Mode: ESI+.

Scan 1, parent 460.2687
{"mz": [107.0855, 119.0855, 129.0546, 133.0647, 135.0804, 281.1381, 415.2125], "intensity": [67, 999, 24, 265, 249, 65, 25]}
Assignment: [M+Na]+ of C25H35N5O2; best candidate, uncertain: N=C(N)c1ccc(OCCCC2CCN(CCCOc3ccc(C(=N)N)cc3)CC2)cc1. A better scan would help confirm this. RT = 4.6 min.
Structure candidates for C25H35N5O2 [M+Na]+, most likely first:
  N=C(N)c1ccc(OCCCC2CCN(CCCOc3ccc(C(=N)N)cc3)CC2)cc1: 0.60
  other: 0.40
Peak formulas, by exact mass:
  107.0855: C8H11+
  119.0855: C9H11+
  133.0647: C9H9O+
  135.0804: C9H11O+
  281.1381: C14H18N4NaO+

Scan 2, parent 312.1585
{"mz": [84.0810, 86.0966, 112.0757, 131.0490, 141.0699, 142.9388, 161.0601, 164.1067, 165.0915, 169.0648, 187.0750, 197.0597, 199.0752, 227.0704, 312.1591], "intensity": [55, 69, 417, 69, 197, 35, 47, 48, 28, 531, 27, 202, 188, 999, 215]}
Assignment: [M+H]+ of C19H21NO3, probably Piperettine, O=C(C=CC=CC=Cc1ccc2c(c1)OCO2)N1CCCCC1. Class: Benzodioxoles. RT = 4.7 min.
Structure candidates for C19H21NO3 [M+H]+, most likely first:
  Piperettine, O=C(C=CC=CC=Cc1ccc2c(c1)OCO2)N1CCCCC1: 0.71
  other: 0.29
Peak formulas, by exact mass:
  84.0810: C5H10N+ tetrahydropyridinium (piperidine type)
  86.0966: C5H12N+ (piece *N1CCCCC1)
  112.0757: C6H10NO+ (piece *C(=O)N1CCCCC1)
  131.0490: C9H7O+
  141.0699: C11H9+
  161.0601: C10H9O2+
  164.1067: C10H14NO+ (piece *C=CC=CC(=O)N1CCCCC1)
  169.0648: C12H9O+
  197.0597: C13H9O2+
  199.0752: C13H11O2+ (piece *C=CC=CC=Cc1ccc2c(c1)OCO2)
  227.0704: C14H11O3+ (piece *C(=O)C=CC=CC=Cc1ccc2c(c1)OCO2)
  312.1591: C19H22NO3+ precursor

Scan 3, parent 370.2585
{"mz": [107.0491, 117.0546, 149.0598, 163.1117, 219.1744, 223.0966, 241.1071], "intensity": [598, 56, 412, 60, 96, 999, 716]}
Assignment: The ion is C20H36NO5+. RT = 4.4 min.
Peak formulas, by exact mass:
  107.0491: C7H7O+
  117.0546: C5H9O3+
  149.0598: C9H9O2+
  163.1117: C11H15O+
  219.1744: C15H23O+
  241.1071: C12H17O5+

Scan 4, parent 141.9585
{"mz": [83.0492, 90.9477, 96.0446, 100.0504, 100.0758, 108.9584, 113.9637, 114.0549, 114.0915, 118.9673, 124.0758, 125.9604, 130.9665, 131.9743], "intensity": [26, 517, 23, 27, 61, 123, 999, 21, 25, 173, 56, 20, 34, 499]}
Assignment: Reads as iron adduct ion (FeC3H4NO2+). RT = 4.4 min

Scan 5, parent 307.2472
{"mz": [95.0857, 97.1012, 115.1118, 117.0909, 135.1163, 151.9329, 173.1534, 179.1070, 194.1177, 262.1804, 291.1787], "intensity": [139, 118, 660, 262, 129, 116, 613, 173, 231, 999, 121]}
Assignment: Likely formula C16H34O5 ([M+H]+, ion C16H35O5+). Class: Organooxygen compounds. RT = 4.2 min.
Structure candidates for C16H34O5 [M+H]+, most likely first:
  CCCCOCC(C)OCC(C)OCC(C)OCC(C)O: 0.19
  3-[3-[3-(3-butoxypropoxy)propoxy]propoxy]propan-1-ol, CCCCOCCCOCCCOCCCOCCCO: 0.14
  2-[2-[2-(2-butoxypropoxy)propoxy]propoxy]propan-1-ol, CCCCOC(C)COC(C)COC(C)COC(C)CO: 0.04
  other: 0.63
Peak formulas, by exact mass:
  95.0857: C7H11+
  97.1012: C7H13+
  115.1118: C7H15O+
  117.0909: C6H13O2+
  135.1163: C10H15+
  173.1534: C10H21O2+

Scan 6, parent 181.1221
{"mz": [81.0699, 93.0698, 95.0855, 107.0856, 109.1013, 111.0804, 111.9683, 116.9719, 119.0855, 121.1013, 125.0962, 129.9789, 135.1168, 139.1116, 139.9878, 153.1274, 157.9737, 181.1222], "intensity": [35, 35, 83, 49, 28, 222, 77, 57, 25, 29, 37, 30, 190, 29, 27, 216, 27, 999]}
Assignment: Likely formula C11H16O2 ([M+H]+, ion C11H17O2+). RT = 4.3 min.
Peak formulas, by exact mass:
  81.0699: C6H9+
  93.0698: C7H9+
  95.0855: C7H11+
  107.0856: C8H11+
  109.1013: C8H13+
  111.0804: C7H11O+
  119.0855: C9H11+
  121.1013: C9H13+
  125.0962: C8H13O+
  135.1168: C10H15+
  139.1116: C9H15O+
  153.1274: C10H17O+
  181.1222: C11H17O2+ precursor

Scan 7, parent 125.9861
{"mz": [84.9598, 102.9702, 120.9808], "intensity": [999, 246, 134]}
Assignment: Reads as calcium adduct ion (CaC3H4NO2+). RT = 4.5 min

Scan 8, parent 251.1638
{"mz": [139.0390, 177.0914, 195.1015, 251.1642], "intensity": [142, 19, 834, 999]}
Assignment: [M+H]+ of C15H22O3; best candidate, uncertain: 3,5-Di-Tert-Butyl-4-Hydroxybenzoic Acid, CC(C)(C)c1cc(C(=O)O)cc(C(C)(C)C)c1O. Class: Benzene and substituted derivatives. RT = 4.5 min.
Structure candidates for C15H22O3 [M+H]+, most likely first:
  3,5-Di-Tert-Butyl-4-Hydroxybenzoic Acid, CC(C)(C)c1cc(C(=O)O)cc(C(C)(C)C)c1O: 0.57
  other: 0.43
Peak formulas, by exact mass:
  139.0390: C7H7O3+
  195.1015: C11H15O3+
  251.1642: C15H23O3+ precursor

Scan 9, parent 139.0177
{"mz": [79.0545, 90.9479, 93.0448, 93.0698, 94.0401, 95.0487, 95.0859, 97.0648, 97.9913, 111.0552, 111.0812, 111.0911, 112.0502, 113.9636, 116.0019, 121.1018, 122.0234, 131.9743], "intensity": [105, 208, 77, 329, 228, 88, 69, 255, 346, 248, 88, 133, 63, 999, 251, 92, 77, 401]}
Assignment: Reads as inorganic or metal-containing ion. A better scan would help confirm this. RT = 4.3 min

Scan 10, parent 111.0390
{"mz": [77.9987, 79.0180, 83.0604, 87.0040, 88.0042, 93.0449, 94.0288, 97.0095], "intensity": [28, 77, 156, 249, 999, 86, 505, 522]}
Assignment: No annotation. RT = 4.4 min

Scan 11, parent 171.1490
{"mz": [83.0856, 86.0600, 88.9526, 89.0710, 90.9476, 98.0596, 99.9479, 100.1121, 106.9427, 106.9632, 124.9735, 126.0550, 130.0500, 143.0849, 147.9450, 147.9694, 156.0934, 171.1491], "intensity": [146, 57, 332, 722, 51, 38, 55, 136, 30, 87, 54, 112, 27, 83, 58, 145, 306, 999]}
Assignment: Likely formula C9H18N2O ([M+H]+, ion C9H19N2O+). RT = 4.4 min

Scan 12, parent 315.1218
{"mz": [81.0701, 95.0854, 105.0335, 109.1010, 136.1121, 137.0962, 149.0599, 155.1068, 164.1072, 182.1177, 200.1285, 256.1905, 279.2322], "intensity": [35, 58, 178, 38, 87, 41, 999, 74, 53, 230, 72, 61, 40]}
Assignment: [M+H]+ of C18H18O5, probably Diethylene glycol dibenzoate, O=C(OCCOCCOC(=O)c1ccccc1)c1ccccc1. RT = 4.7 min.
Structure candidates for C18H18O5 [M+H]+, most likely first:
  Diethylene glycol dibenzoate, O=C(OCCOCCOC(=O)c1ccccc1)c1ccccc1: 0.84
  other: 0.16
Peak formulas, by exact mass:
  95.0854: C7H11+
  105.0335: C7H5O+ benzoyl
  137.0962: C9H13O+
  149.0599: C9H9O2+ (piece *CCOC(=O)c1ccccc1)

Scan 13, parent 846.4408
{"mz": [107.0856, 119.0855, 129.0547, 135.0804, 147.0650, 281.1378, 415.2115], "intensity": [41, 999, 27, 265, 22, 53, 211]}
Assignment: Tentative composition C48H64NO12+. Another ion of the same compound would help confirm this. RT = 4.5 min.
Peak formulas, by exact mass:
  107.0856: C8H11+
  119.0855: C9H11+
  135.0804: C9H11O+
  281.1378: C15H21O5+
  415.2115: C24H31O6+

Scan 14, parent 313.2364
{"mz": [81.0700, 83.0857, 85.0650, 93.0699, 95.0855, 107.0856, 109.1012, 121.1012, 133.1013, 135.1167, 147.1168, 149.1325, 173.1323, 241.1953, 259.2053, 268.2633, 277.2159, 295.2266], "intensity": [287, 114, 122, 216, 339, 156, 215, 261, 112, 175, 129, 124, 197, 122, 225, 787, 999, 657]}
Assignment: Likely formula C18H32O4 ([M+H]+, ion C18H33O4+). RT = 4.6 min.
Peak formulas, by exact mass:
  81.0700: C6H9+
  83.0857: C6H11+
  85.0650: C5H9O+
  93.0699: C7H9+
  95.0855: C7H11+
  107.0856: C8H11+
  109.1012: C8H13+
  121.1012: C9H13+
  133.1013: C10H13+
  135.1167: C10H15+
  147.1168: C11H15+
  149.1325: C11H17+
  241.1953: C18H25+
  259.2053: C18H27O+
  277.2159: C18H29O2+
  295.2266: C18H31O3+

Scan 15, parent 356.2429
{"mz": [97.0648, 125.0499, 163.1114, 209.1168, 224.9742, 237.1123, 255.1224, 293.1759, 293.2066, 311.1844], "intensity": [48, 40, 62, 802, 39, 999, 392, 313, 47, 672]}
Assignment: Likely formula C19H30O5 ([M+NH4]+, ion C19H34NO5+). RT = 4.2 min.
Peak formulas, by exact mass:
  97.0648: C6H9O+
  163.1114: C11H15O+
  209.1168: C12H17O3+
  255.1224: C13H19O5+
  293.1759: C17H25O4+
  311.1844: C17H27O5+

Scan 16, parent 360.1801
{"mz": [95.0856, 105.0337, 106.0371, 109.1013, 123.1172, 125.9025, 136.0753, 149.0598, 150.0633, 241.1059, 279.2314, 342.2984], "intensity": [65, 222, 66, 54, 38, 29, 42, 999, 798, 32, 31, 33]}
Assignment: Tentative composition C20H26NO5+. RT = 4.7 min.
Peak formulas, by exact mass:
  95.0856: C7H11+
  105.0337: C7H5O+
  109.1013: C8H13+
  136.0753: C8H10NO+
  149.0598: C9H9O2+

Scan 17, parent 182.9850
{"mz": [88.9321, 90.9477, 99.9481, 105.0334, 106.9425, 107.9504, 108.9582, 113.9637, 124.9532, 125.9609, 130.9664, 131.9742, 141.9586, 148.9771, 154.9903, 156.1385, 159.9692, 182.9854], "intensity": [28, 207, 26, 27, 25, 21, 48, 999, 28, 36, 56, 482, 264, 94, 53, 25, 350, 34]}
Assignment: Reads as inorganic or metal-containing ion. RT = 4.4 min

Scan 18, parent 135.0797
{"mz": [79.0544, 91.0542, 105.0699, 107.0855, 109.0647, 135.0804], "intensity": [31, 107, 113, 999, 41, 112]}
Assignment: Likely formula C9H10O ([M+H]+, ion C9H11O+). Class: Benzene and substituted derivatives. RT = 4.5 min.
Structure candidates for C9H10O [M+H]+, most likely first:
  3,4-Dimethylbenzaldehyde, Cc1ccc(C=O)cc1C: 0.15
  2,4-Dimethylbenzaldehyde, Cc1ccc(C=O)c(C)c1: 0.07
  3,5-Dimethylbenzaldehyde, Cc1cc(C)cc(C=O)c1: 0.04
  other: 0.74
Peak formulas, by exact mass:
  91.0542: C7H7+
  105.0699: C8H9+
  107.0855: C8H11+
  109.0647: C7H9O+
  135.0804: C9H11O+ precursor

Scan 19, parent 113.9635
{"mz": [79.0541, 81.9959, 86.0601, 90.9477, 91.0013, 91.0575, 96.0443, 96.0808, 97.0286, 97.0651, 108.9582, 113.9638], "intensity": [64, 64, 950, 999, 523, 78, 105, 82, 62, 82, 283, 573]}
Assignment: Unassigned. RT = 4.3 min

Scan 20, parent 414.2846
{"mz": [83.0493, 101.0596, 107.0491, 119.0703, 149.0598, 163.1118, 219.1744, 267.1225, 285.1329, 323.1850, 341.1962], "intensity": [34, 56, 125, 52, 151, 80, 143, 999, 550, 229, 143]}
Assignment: The ion is C22H40NO6+. Much of the strong signal is not assigned to this ion. RT = 4.3 min

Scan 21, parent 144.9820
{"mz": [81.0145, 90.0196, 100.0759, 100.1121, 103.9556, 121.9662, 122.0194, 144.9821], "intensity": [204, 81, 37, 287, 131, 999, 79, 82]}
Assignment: Reads as inorganic or metal-containing ion. A better scan would help confirm this. RT = 4.4 min

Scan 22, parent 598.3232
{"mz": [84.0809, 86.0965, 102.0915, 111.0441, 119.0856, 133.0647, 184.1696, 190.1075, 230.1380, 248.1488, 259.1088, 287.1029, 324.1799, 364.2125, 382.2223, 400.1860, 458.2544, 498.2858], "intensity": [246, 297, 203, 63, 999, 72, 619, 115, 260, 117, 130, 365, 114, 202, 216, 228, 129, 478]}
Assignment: By mass alone: 119.0856 C9H11+, 111.0441 C6H7O2+, 102.0915 C5H12NO+, 86.0965 C5H12N+, 84.0809 C5H10N+. Commonly read as 86.0965 (leucine or isoleucine immonium), 84.0809 (lysine or pipecolate immonium), though other structures fit. RT = 4.2 min

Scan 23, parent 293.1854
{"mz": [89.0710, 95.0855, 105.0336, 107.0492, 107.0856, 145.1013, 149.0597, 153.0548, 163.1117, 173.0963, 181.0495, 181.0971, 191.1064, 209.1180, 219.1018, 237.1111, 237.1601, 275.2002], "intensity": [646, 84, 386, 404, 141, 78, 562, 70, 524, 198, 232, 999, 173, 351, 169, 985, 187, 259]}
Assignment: Likely formula C16H24N2O3 ([M+H]+, ion C16H25N2O3+). A better scan would help confirm this. RT = 4.2 min.
Peak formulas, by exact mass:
  89.0710: C3H9N2O+
  95.0855: C7H11+
  105.0336: C7H5O+
  107.0492: C7H7O+
  107.0856: C8H11+
  145.1013: C11H13+
  149.0597: C9H9O2+
  153.0548: C8H9O3+
  163.1117: C11H15O+
  173.0963: C12H13O+
  181.0971: C9H13N2O2+
  191.1064: C12H15O2+
  209.1180: C12H17O3+
  219.1018: C13H15O3+
  237.1601: C13H21N2O2+

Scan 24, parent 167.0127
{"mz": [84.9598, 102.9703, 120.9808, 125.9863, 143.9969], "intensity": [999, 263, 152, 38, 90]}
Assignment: Reads as inorganic or metal-containing ion. RT = 4.4 min

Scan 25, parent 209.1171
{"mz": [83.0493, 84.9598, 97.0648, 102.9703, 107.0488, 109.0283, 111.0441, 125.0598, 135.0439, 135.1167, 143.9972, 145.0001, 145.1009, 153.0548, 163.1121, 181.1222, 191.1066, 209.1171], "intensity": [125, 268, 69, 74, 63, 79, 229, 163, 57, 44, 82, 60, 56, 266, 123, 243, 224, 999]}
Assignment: The ion is C12H17O3+. RT = 4.2 min.
Peak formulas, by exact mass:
  83.0493: C5H7O+
  97.0648: C6H9O+
  107.0488: C7H7O+
  109.0283: C6H5O2+
  111.0441: C6H7O2+
  125.0598: C7H9O2+
  135.0439: C8H7O2+
  135.1167: C10H15+
  145.1009: C11H13+
  153.0548: C8H9O3+
  163.1121: C11H15O+
  181.1222: C11H17O2+
  191.1066: C12H15O2+
  209.1171: C12H17O3+ precursor

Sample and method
Organism or sample type: Homo sapiens
MS platform: Q Exactive
Preparation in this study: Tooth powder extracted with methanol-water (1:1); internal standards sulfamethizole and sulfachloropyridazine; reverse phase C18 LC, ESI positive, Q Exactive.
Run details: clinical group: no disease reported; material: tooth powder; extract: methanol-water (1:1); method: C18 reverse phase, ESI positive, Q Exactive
Dataset: phase2 1000 teeth
Accession: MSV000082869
